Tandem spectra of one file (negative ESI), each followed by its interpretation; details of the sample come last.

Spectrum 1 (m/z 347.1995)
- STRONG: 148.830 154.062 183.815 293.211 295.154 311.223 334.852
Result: Best ion formula, uncertain: C18H32ClO4-. This scan alone may not settle the call. Some main peaks are unassigned, so the spectrum may be mixed. It comes off at 78 s. Collision energy 30.

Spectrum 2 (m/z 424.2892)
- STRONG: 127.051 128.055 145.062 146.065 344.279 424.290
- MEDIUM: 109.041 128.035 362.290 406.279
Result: C23H39N2O5-; most likely C23H40N2O5 as [M-H]-. No structure assigned. Likely class: Carboxylic acids and derivatives. The selected precursor is its M+1 isotope peak. It comes off at 78 s. Collision energy 30.

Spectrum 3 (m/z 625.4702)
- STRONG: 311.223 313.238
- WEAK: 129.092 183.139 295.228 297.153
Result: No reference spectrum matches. Ranked ion formulas (unconfirmed): C37H61N4O4- (74% of fragment height). It comes off at 79 s. Collision energy 30.

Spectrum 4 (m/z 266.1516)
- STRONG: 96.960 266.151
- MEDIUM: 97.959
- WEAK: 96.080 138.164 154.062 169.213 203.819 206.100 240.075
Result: C12H25O4S-; most likely C12H26O4S as [M-H]-. No structure assigned. The selected precursor is its M+1 isotope peak. It comes off at 79 s. Collision energy 30.

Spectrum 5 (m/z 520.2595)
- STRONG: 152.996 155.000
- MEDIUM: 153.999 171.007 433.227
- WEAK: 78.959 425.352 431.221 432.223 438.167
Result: Likely the lipid LPS 18:3 (C24H42NO9P, [M-H]-). The selected precursor is its M+2 isotope peak. It comes off at 79 s. Collision energy 30.

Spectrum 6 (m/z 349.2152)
- STRONG: 183.139 [C11H19O2-] 313.238 [C18H33O4-]
- MEDIUM: 129.092 [C7H13O2-] 295.227 [C18H31O3-]
- WEAK: 201.113 265.148 277.217
Result: A weak lead: FA 18:1;O2, C18H34O4, [M+Cl]-. It comes off at 80 s. Collision energy 30.

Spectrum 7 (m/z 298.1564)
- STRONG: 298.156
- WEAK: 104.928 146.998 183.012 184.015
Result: Ion formula C16H25O3S-; adduct and structure open. The selected precursor is its M+1 isotope peak. It comes off at 80 s. Collision energy 30.

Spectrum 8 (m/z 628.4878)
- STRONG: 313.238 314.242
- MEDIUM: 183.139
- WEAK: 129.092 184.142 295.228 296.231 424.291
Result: Ion formula C36H67O8-; adduct and structure open. The selected precursor is its M+1 isotope peak. It comes off at 81 s. Collision energy 30.

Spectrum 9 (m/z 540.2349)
- STRONG: 152.996 262.010 [C6H10NNaO7P-]
- MEDIUM: 78.959 [O3P-] 154.062 186.878 233.962 277.217 280.021 [C6H12NNaO8P-] 453.203 540.236 [C24H40NNaO9P- (precursor)]
Result: A weak lead: LPE 18:4, C23H40NO7P, [M-H+HCOONa]-. Another ion of the same compound would help confirm this. It comes off at 81 s. Collision energy 30.

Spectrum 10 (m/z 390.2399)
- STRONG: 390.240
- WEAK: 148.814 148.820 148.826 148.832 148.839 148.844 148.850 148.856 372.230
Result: Best ion formula, uncertain: C21H32N3O4-. This scan alone may not settle the call. It comes off at 81 s. Collision energy 30.

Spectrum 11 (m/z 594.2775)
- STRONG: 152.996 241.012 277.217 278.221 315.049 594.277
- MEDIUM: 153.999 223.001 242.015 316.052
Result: Ion formula C27H46O12P-; adduct and structure open. Likely class: Glycerophospholipids. The selected precursor is its M+1 isotope peak. It comes off at 82 s. Collision energy 30.

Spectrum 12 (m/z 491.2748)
- STRONG: 423.287
- MEDIUM: 127.051 [C5H7N2O2-] 145.062 [C5H9N2O3-] 154.062 405.276 407.281 [C24H39O5-]
- WEAK: 128.035 277.217 343.276 361.286
Result: C24H40N2NaO7-; most likely C23H40N2O5 as [M-H+HCOONa]-. No structure assigned. Likely class: Carboxylic acids and derivatives. Another ion of the same compound would help confirm this. It comes off at 82 s. Collision energy 30.

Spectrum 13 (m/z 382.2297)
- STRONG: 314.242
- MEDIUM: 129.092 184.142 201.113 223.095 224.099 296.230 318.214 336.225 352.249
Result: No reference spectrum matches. Formula: undetermined. Neutral losses: CH2O2 to 336.225, CH2O2 + H2O to 318.214, C3H2O3 to 296.230. It comes off at 83 s. Collision energy 30.

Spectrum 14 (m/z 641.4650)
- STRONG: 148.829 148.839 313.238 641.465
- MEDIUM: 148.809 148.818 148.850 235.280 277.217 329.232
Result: Best ion formula, uncertain: C36H65O9-. Another ion of the same compound would help confirm this. It comes off at 83 s. Collision energy 30.

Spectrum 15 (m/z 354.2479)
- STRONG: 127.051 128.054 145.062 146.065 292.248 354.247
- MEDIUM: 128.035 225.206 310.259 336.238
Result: Ion formula C19H33N2O4-; adduct and structure open. The selected precursor is its M+1 isotope peak. It comes off at 84 s. Collision energy 30.

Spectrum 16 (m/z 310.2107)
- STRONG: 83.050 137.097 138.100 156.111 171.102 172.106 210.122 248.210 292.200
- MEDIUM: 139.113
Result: Ion formula C18H29O4-; adduct and structure open. The selected precursor is its M+1 isotope peak. It comes off at 84 s. Collision energy 30.

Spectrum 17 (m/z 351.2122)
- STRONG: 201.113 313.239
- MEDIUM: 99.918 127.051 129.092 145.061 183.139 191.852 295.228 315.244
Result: Best ion formula, uncertain: C18H34ClO4-. The selected precursor is its M+2 isotope peak. It comes off at 84 s. Collision energy 30.

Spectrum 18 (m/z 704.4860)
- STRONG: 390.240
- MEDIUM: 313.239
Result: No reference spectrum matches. Ranked ion formulas (unconfirmed): C37H71NO9P- (75% of fragment height). If right, neutral C37H72NO9P, [M-H]-. If C37H71NO9P-: main product ions: 390.240 C19H37NO5P-, 313.239 C18H33O4-. It comes off at 84 s. Collision energy 30.

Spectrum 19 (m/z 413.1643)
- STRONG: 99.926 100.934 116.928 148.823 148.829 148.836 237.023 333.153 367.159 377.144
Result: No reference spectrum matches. Formula: undetermined. Neutral losses: 2 H2O to 377.144, CH2O2 to 367.159. It comes off at 85 s. Collision energy 30.

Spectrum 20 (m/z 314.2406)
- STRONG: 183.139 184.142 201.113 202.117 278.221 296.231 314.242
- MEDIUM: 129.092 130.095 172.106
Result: Best ion formula, uncertain: C18H33O4-. The selected precursor is its M+1 isotope peak. It comes off at 85 s. Collision energy 30.

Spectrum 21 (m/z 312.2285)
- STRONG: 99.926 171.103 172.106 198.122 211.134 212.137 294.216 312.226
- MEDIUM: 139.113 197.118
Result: Best ion formula, uncertain: C18H31O4-. The selected precursor is its M+1 isotope peak. It comes off at 86 s. Collision energy 30.

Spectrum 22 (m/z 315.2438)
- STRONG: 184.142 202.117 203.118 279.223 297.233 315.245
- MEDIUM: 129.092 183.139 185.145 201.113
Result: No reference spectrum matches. Formula: undetermined. Neutral losses: H2O to 297.233, 2 H2O to 279.223. It comes off at 86 s. Collision energy 30.

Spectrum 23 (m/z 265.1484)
- STRONG: 96.960 [HO4S-] 265.148 [C12H25O4S- (precursor)]
- MEDIUM: 173.487
- WEAK: 81.537 112.985 173.496 209.724
Result: Dodecyl sulfate, CCCCCCCCCCCCOS(=O)(=O)O or a close isomer (C12H26O4S, [M-H]-). Likely class: Organic sulfuric acids and derivatives. It comes off at 86 s. Collision energy 30.
Possible structures for C12H26O4S [M-H]- (probability): Dodecyl sulfate, CCCCCCCCCCCCOS(=O)(=O)O, p=0.91 | none of these, p=0.09

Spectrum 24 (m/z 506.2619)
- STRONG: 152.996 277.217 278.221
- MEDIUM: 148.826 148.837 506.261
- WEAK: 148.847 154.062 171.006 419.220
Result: Ion formula C24H42O9P-; adduct and structure open. The selected precursor is its M+1 isotope peak. It comes off at 86 s. Collision energy 30.

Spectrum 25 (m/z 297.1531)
- STRONG: 297.153 [C16H25O3S- (precursor)]
- MEDIUM: 183.012 [C8H7O3S-]
- WEAK: 184.020 [C8H8O3S-•]
Result: [M-H]- of C16H26O3S; a weak lead is 4-decan-3-ylbenzenesulfonic acid, CCCCCCCC(CC)c1ccc(S(=O)(=O)O)cc1 or something close to it. Likely class: Benzene and substituted derivatives. It comes off at 87 s. Collision energy 30.
Possible structures for C16H26O3S [M-H]- (probability): 4-decan-2-ylbenzenesulfonic acid, CCCCCCCCC(C)c1ccc(S(=O)(=O)O)cc1, p=0.18 | 4-decan-3-ylbenzenesulfonic acid, CCCCCCCC(CC)c1ccc(S(=O)(=O)O)cc1, p=0.07 | C10-LAS, CCCCCCC(CCC)c1ccc(S(=O)(=O)O)cc1, p=0.05 | 4-decan-5-ylbenzenesulfonic acid, CCCCCC(CCCC)c1ccc(S(=O)(=O)O)cc1, p=0.03 | none of these, p=0.67

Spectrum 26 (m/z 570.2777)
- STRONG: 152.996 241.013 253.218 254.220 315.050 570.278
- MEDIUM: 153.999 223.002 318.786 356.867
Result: Ion formula C25H46O12P-; adduct and structure open. The selected precursor is its M+1 isotope peak. It comes off at 90 s. Collision energy 30.

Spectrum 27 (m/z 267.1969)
- STRONG: 110.933 143.071 [C7H11O3-] 145.811 167.107 [C10H15O2-] 249.186 [C16H25O2-] 267.196 [C16H27O3- (precursor)]
Result: A weak lead: FA 16:2;O, C16H28O3, [M-H]-. It comes off at 90 s. Collision energy 30.

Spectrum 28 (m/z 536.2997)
- STRONG: 251.202 [C16H27O2-]
- MEDIUM: 476.278 [C23H43NO7P-]
- WEAK: 242.080
Result: A weak lead: LPC 16:2, C24H46NO7P, [M+HCOO]-. It comes off at 91 s. Collision energy 30.

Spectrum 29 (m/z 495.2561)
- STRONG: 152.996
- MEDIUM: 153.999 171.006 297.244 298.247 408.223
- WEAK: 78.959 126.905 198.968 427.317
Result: Ion formula C22H41NO9P-; adduct and structure open. Likely class: Glycerophospholipids. The selected precursor is its M+1 isotope peak. It comes off at 91 s. Collision energy 30.

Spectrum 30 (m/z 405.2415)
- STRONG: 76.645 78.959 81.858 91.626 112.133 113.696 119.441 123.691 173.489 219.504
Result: Best ion formula, uncertain: C20H38O6P-. Some main peaks are unassigned, so the spectrum may be mixed. It comes off at 92 s. Collision energy 30.

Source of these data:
Sample origin: Helicoverpa armigera
Mass spectrometer: Thermo Fusion Tribrid Orbitrap
Material: whole larvae
Time: late response (48 h)
Medium: artificial diet
Treatment: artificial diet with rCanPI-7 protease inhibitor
Method: negative mode
Sample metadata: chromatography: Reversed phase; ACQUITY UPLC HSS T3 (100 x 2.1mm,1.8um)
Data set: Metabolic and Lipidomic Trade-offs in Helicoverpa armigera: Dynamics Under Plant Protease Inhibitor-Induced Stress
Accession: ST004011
